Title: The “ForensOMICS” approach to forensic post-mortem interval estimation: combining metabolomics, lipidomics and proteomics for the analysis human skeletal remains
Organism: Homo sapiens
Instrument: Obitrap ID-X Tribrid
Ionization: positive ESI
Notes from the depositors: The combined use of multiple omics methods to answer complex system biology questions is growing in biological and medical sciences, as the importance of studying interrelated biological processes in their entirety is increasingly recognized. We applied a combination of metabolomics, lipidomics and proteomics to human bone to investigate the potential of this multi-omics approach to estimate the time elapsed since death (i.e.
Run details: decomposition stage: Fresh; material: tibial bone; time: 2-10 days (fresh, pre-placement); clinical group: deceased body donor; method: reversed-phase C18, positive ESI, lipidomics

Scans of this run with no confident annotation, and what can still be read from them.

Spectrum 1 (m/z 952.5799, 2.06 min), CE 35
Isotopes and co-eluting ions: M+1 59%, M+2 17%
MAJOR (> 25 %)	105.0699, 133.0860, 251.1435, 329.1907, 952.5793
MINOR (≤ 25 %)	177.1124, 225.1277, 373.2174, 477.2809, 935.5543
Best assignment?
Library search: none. No formula scored well. Neutral losses: NH3 to 935.5543. By mass alone: 105.0699 C8H9+.

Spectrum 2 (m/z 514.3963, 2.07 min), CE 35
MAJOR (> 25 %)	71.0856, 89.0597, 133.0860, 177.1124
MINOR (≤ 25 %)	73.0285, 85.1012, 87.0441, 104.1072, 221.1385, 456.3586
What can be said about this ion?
[M+NH4]+ of C25H52O9; best candidate, uncertain: CCCCCCCCCOCCOCCOCCOCCOCCOCCOCCOCCO. Class: Organooxygen compounds. A better scan would help confirm this. The spectrum may be mixed.
Peak formulas, by exact mass: m/z 221.1385 C10H21O5+ | m/z 177.1124 C8H17O4+ | m/z 89.0597 C4H9O2+ | m/z 87.0441 C4H7O2+ | m/z 85.1012 C6H13+ | m/z 73.0285 C3H5O2+ | m/z 71.0856 C5H11+
Chance of each structure for C25H52O9 [M+NH4]+: 58% CCCCCCCCCOCCOCCOCCOCCOCCOCCOCCOCCO | 42% other

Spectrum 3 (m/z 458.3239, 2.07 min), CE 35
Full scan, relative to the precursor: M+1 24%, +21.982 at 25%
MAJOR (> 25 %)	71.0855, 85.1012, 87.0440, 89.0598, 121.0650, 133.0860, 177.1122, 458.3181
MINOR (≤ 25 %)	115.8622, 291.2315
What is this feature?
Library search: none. No formula scored well. By mass alone: 121.0650 C8H9O+, 89.0598 C4H9O2+, 87.0440 C4H7O2+, 85.1012 C6H13+, 71.0855 C5H11+. Possible markers: 89.0598 (polyethylene glycol unit).

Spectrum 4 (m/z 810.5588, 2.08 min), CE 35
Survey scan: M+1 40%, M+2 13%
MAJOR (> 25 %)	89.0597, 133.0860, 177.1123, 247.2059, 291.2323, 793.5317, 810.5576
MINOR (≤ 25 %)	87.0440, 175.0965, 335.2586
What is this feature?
Tentative composition C41H80NO14+. A better scan would help confirm this.
Peak formulas, by exact mass: m/z 810.5576 C41H80NO14+ precursor | m/z 793.5317 C41H77O14+ | m/z 335.2586 C21H35O3+ | m/z 291.2323 C19H31O2+ | m/z 247.2059 C17H27O+ | m/z 177.1123 C8H17O4+ | m/z 175.0965 C8H15O4+ | m/z 89.0597 C4H9O2+ | m/z 87.0440 C4H7O2+
Chance of each structure for C41H76O14 [M+NH4]+: 31% CCCCCCCCCc1ccc(OCCOCCOCCOCCOCCOCCOCCOCCOCCOCCOCCOCCOCCO)cc1 | 69% other

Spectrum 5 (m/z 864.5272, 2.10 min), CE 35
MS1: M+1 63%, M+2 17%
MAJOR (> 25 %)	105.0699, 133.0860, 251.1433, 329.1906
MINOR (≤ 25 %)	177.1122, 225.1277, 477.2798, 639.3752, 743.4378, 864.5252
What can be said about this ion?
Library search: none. No formula scored well. By mass alone: 105.0699 C8H9+.

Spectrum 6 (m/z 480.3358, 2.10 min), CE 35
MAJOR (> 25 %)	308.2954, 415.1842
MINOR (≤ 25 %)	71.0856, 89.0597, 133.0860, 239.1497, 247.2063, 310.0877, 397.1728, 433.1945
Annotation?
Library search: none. Ranked ion formulas (unconfirmed): C24H50NO6S+ (score 0.35, explains 63%). By mass alone: 89.0597 C4H9O2+, 71.0856 C5H11+. Possible markers: 89.0597 (polyethylene glycol unit). The spectrum may be mixed.

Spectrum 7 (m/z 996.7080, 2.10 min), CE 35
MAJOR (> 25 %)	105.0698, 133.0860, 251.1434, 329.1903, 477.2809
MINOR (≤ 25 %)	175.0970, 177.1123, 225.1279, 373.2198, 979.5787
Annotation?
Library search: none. No formula scored well. By mass alone: 105.0698 C8H9+.

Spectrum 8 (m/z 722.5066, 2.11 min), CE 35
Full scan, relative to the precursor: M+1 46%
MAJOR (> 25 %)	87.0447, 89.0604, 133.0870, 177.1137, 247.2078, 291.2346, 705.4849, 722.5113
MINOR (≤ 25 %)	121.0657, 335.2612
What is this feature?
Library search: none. No formula scored well. By mass alone: 89.0604 C4H9O2+, 87.0447 C4H7O2+. Possible markers: 89.0604 (polyethylene glycol unit).

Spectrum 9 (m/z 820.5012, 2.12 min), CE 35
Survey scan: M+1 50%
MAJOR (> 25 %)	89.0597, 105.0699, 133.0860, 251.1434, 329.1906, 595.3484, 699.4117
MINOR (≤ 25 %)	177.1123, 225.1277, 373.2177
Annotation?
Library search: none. No formula scored well. By mass alone: 105.0699 C8H9+, 89.0597 C4H9O2+. Possible markers: 89.0597 (polyethylene glycol unit).

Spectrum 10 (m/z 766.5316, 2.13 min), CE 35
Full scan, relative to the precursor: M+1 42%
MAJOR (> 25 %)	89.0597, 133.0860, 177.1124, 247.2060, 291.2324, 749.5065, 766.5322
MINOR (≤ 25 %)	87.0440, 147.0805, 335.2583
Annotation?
Tentative composition C39H76NO13+.
Peak formulas, by exact mass: m/z 766.5322 C39H76NO13+ precursor | m/z 749.5065 C39H73O13+ | m/z 335.2583 C21H35O3+ | m/z 291.2324 C19H31O2+ | m/z 247.2060 C17H27O+ | m/z 177.1124 C8H17O4+ | m/z 147.0805 C10H11O+ | m/z 89.0597 C4H9O2+ | m/z 87.0440 C4H7O2+
Chance of each structure for C39H72O13 [M+NH4]+: 48% CCCCCCCCCc1ccc(OCCOCCOCCOCCOCCOCCOCCOCCOCCOCCOCCOCCO)cc1 | 52% other

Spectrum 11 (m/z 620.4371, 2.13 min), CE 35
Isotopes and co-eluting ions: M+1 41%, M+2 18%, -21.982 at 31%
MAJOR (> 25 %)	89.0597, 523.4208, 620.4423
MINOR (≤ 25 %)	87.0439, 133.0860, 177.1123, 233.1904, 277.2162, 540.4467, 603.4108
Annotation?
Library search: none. No formula scored well. Neutral losses: NH3 to 603.4108. By mass alone: 89.0597 C4H9O2+, 87.0439 C4H7O2+. Possible markers: 89.0597 (polyethylene glycol unit).

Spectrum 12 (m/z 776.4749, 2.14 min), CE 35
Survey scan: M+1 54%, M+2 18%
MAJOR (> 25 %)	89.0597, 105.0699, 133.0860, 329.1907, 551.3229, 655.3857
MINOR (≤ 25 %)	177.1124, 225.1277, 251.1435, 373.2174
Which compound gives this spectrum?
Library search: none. No formula scored well. By mass alone: 105.0699 C8H9+, 89.0597 C4H9O2+. Possible markers: 89.0597 (polyethylene glycol unit).

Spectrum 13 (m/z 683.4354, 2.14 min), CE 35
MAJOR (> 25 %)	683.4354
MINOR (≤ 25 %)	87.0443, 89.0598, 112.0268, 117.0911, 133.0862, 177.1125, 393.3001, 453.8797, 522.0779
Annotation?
Likely formula C35H64O11 ([M+Na]+, ion C35H64NaO11+). Another ion of the same compound would help confirm this. The spectrum may be mixed.
Peak formulas, by exact mass: m/z 683.4354 C35H64NaO11+ precursor | m/z 393.3001 C24H41O4+ | m/z 177.1125 C8H17O4+ | m/z 117.0911 C6H13O2+ | m/z 89.0598 C4H9O2+ | m/z 87.0443 C4H7O2+

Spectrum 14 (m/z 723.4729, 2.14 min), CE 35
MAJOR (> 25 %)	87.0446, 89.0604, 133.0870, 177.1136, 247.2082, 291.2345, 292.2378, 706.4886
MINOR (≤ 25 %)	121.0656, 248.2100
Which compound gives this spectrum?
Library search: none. No formula scored well. By mass alone: 89.0604 C4H9O2+, 87.0446 C4H7O2+. Possible markers: 89.0604 (polyethylene glycol unit). The spectrum may be mixed.

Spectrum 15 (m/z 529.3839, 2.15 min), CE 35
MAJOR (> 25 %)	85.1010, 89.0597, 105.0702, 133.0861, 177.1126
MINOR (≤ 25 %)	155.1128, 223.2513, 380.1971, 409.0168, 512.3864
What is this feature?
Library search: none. No formula scored well. By mass alone: 105.0702 C8H9+, 89.0597 C4H9O2+, 85.1010 C6H13+. Possible markers: 89.0597 (polyethylene glycol unit). The spectrum may be mixed.

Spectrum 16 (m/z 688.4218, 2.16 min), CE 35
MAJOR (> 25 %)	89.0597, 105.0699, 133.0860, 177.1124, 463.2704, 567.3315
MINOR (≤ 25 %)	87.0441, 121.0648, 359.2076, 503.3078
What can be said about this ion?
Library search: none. No formula scored well. By mass alone: 121.0648 C8H9O+, 105.0699 C8H9+, 89.0597 C4H9O2+, 87.0441 C4H7O2+. Possible markers: 89.0597 (polyethylene glycol unit). The spectrum may be mixed.

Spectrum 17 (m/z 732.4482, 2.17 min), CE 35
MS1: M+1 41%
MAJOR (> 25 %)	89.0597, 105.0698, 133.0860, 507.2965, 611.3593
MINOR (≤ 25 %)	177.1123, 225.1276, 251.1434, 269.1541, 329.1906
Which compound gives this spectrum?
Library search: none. No formula scored well. By mass alone: 105.0698 C8H9+, 89.0597 C4H9O2+. Possible markers: 89.0597 (polyethylene glycol unit).

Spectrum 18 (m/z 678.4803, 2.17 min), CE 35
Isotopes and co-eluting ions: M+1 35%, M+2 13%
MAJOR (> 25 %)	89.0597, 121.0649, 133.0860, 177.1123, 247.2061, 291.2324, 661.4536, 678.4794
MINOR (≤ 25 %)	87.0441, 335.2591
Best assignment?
Tentatively CCCCCCCCCc1ccc(OCCOCCOCCOCCOCCOCCOCCOCCOCCOCCO)cc1 or a related isomer (C35H64O11, [M+NH4]+). Class: Phenol ethers.
Peak formulas, by exact mass: m/z 678.4794 C35H68NO11+ precursor | m/z 661.4536 C35H65O11+ | m/z 335.2591 C21H35O3+ | m/z 291.2324 C19H31O2+ | m/z 247.2061 C17H27O+ | m/z 177.1123 C8H17O4+ | m/z 121.0649 C8H9O+ | m/z 89.0597 C4H9O2+ | m/z 87.0441 C4H7O2+
Chance of each structure for C35H64O11 [M+NH4]+: 18% CCCCCCCCCc1ccc(OCCOCCOCCOCCOCCOCCOCCOCCOCCOCCO)cc1 | 14% CCCCCCC(C)(C)c1ccc(OCCOCCOCCOCCOCCOCCOCCOCCOCCOCCO)cc1 | 6% CC(C)CC(C)CC(C)c1ccc(OCCOCCOCCOCCOCCOCCOCCOCCOCCOCCO)cc1 | 62% other

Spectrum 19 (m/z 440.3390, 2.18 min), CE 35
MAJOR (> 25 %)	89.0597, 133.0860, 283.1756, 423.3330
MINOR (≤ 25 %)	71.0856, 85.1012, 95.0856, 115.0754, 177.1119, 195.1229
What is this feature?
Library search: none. No formula scored well. By mass alone: 115.0754 C6H11O2+, 95.0856 C7H11+, 89.0597 C4H9O2+, 85.1012 C6H13+, 71.0856 C5H11+. Possible markers: 89.0597 (polyethylene glycol unit). The spectrum may be mixed.

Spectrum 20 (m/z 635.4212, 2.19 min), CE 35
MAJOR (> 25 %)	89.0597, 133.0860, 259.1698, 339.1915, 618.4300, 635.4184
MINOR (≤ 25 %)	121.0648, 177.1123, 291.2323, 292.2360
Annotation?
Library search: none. No formula scored well. By mass alone: 121.0648 C8H9O+, 89.0597 C4H9O2+. Possible markers: 89.0597 (polyethylene glycol unit).

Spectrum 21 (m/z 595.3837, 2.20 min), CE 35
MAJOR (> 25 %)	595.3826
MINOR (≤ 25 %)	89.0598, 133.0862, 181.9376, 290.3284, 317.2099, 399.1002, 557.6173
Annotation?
Tentatively CCCCCCCCCc1ccc(OCCOCCOCCOCCOCCOCCOCCOCCO)cc1 or a related isomer (C31H56O9, [M+Na]+). Another ion of the same compound would help confirm this. The spectrum may be mixed.
Peak formulas, by exact mass: m/z 595.3826 C31H56NaO9+ precursor | m/z 317.2099 C18H30NaO3+

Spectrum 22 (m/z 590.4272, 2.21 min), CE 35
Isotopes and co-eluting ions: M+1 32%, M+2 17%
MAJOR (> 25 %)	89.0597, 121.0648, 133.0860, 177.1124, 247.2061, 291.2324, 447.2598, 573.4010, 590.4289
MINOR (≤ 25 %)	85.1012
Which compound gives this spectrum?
Tentatively CCCCCCCCCc1ccc(OCCOCCOCCOCCOCCOCCOCCOCCO)cc1 or a related isomer (C31H56O9, [M+NH4]+). Class: Phenol ethers.
Peak formulas, by exact mass: m/z 590.4289 C31H60NO9+ precursor | m/z 573.4010 C31H57O9+ | m/z 447.2598 C22H39O9+ | m/z 291.2324 C19H31O2+ | m/z 247.2061 C17H27O+ | m/z 121.0648 C8H9O+ | m/z 85.1012 C6H13+
Chance of each structure for C31H56O9 [M+NH4]+: 42% CCCCCCCCCc1ccc(OCCOCCOCCOCCOCCOCCOCCOCCO)cc1 | 7% CCCCCCC(C)(C)c1ccc(OCCOCCOCCOCCOCCOCCOCCOCCO)cc1 | 3% CCC(C)CCC(CC)c1ccc(OCCOCCOCCOCCOCCOCCOCCOCCO)cc1 | 48% other

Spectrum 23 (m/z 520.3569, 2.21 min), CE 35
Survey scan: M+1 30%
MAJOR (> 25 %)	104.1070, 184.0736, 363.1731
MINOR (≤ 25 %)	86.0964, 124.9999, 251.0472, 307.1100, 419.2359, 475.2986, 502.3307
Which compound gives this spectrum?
Tentative composition C30H51NO4P+. A better scan would help confirm this.
Peak formulas, by exact mass: m/z 475.2986 C28H44O4P+ | m/z 419.2359 C24H36O4P+ | m/z 363.1731 C20H28O4P+ | m/z 307.1100 C16H20O4P+ | m/z 251.0472 C12H12O4P+ | m/z 184.0736 C5H15NO4P+ | m/z 124.9999 C2H6O4P+

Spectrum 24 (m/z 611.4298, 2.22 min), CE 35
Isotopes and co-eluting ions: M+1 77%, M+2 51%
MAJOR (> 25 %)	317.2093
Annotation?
Tentative composition C36H60NaO6+. Another ion of the same compound would help confirm this.
Peak formulas, by exact mass: m/z 317.2093 C18H30NaO3+

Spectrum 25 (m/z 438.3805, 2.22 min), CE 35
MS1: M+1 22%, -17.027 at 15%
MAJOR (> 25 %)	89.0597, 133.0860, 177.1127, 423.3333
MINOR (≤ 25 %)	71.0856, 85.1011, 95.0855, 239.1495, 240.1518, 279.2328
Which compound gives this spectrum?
Tentative composition C23H52NO6+. This spectrum alone may not be enough to confirm it.
Peak formulas, by exact mass: m/z 239.1495 C10H23O6+ | m/z 95.0855 C7H11+ | m/z 85.1011 C6H13+ | m/z 71.0856 C5H11+
Chance of each structure for C23H48O6 [M+NH4]+: 10% 2-[2-[2-[2-(2-tridecoxyethoxy)ethoxy]ethoxy]ethoxy]ethanol, CCCCCCCCCCCCCOCCOCCOCCOCCOCCO | 6% CCCCCCCCCCCC(C)OCCOCCOCCOCCOCCO (in silico) | 84% other

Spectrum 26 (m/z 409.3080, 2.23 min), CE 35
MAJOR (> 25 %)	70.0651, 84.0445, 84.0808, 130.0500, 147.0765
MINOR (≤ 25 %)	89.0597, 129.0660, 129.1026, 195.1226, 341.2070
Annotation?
Likely formula C23H40N2O4 ([M+H]+, ion C23H41N2O4+). Class: Carboxylic acids and derivatives. A better scan would help confirm this. The spectrum may be mixed.
Peak formulas, by exact mass: m/z 147.0765 C5H11N2O3+ | m/z 130.0500 C5H8NO3+ | m/z 129.1026 C6H13N2O+ | m/z 129.0660 C5H9N2O2+ | m/z 84.0808 C5H10N+ | m/z 84.0445 C4H6NO+ | m/z 70.0651 C4H8N+

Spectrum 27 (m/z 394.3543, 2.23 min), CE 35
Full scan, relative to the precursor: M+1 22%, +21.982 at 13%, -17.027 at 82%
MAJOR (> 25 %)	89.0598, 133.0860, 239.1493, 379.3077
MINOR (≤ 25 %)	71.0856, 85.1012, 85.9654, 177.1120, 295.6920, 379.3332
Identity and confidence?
Likely formula C21H44O5 ([M+NH4]+, ion C21H48NO5+). Class: Organooxygen compounds. A better scan would help confirm this.
Peak formulas, by exact mass: m/z 85.1012 C6H13+ | m/z 71.0856 C5H11+
Chance of each structure for C21H44O5 [M+NH4]+: 44% 2-[2-[2-(2-tridecoxyethoxy)ethoxy]ethoxy]ethanol, CCCCCCCCCCCCCOCCOCCOCCOCCO | 56% other

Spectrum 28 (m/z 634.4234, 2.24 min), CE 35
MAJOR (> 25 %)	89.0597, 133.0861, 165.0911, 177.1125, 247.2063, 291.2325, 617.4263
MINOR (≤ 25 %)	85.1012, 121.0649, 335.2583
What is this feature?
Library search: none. No formula scored well. By mass alone: 121.0649 C8H9O+, 89.0597 C4H9O2+, 85.1012 C6H13+. Possible markers: 89.0597 (polyethylene glycol unit).

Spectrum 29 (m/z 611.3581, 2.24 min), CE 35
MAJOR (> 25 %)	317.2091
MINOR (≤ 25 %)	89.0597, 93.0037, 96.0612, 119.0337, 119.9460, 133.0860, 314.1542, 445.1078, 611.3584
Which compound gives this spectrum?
Tentative composition C34H52NaO8+. A better scan would help confirm this.
Peak formulas, by exact mass: m/z 611.3584 C34H52NaO8+ precursor | m/z 317.2091 C18H30NaO3+ | m/z 119.0337 C4H7O4+

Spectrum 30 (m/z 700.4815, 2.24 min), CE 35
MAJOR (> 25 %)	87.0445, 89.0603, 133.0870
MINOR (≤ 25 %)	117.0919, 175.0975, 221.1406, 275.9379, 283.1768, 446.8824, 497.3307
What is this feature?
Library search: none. No formula scored well. By mass alone: 89.0603 C4H9O2+, 87.0445 C4H7O2+. Possible markers: 89.0603 (polyethylene glycol unit). The spectrum may be mixed.
